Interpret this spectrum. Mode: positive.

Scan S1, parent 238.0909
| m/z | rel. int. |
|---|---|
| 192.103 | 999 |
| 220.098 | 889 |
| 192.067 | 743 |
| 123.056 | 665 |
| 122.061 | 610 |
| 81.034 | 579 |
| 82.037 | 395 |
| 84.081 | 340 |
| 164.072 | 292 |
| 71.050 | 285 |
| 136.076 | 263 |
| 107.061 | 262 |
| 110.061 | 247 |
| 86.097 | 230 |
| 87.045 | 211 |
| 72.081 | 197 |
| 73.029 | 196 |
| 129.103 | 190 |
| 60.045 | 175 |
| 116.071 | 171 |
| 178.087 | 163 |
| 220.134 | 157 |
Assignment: Tentative composition C11H13N2O4+. What was isolated is the M+1 isotope of that ion. (p = 0.71). CE 30.

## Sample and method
MS platform: Thermo Orbitrap Exploris 480
Extract: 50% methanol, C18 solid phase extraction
Clinical group: healthy control
Material: feces
Run details: chromatography: Reversed phase; CORTECS UPLC T3 (50 x 2.1mm, 1.6um); sample source: Fecal sample
Dataset: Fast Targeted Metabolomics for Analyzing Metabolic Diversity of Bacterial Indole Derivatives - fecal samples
